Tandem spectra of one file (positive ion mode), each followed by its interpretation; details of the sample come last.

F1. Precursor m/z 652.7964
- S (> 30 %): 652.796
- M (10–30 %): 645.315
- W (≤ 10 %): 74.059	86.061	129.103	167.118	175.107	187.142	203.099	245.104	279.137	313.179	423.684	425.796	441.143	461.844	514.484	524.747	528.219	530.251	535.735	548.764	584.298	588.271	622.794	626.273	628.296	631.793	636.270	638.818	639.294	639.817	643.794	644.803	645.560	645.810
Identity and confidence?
Fragments with one fitting formula: 167.118 C9H15N2O+, 74.059 C3H8NO+. Retention time: 2.3 min.

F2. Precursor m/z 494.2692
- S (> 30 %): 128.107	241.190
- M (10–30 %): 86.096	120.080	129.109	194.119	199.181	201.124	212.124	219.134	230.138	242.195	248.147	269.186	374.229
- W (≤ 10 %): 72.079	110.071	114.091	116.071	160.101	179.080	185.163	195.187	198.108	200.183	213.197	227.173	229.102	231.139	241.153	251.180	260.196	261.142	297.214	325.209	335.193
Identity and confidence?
Fragments with one fitting formula: 128.107 C7H14NO+, 120.080 C8H10N+, 116.071 C5H10NO2+, 86.096 C5H12N+. Retention time: 3.2 min.

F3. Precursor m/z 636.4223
- S (> 30 %): 495.404 [C30H55O5+ loss of C2H8NO4P]	496.406
- M (10–30 %): 95.084	183.138 [C11H19O2+]	618.412 [C32H61NO8P+ loss of H2O]
- W (≤ 10 %): 81.068	85.102	96.088	97.101 [C7H13+]	105.068	109.106	123.116	137.132 [C10H17+]	140.976	147.122	148.120	151.148 [C11H19+]	165.128	208.169 [C13H22NO+]	221.226	240.241	282.278 [C18H36NO+]	292.158	306.145 [C13H25NO5P+]	313.274 [C19H37O3+]	380.177	497.412	619.417
What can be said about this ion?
A weak lead: PE 27:1;O, C32H62NO9P, [M+H]+. Estimated probability 0.71. Retention time: 8.2 min.

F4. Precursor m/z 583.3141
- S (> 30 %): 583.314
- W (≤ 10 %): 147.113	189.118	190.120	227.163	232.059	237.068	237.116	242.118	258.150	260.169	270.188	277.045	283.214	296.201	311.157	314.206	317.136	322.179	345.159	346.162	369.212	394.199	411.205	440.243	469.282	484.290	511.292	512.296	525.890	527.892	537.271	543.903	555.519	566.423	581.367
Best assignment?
Precursor loses C2H6O to 537.271. Retention time: 8.3 min.

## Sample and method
Organism: Pseudomonas aeruginosa
Acquired on: impact
Strain: PAO1
Porcine gastric mucin: none
Time: 72 h
Setting: static 24-well plate, 37 C
Medium: SCFM1 artificial sputum medium
Title: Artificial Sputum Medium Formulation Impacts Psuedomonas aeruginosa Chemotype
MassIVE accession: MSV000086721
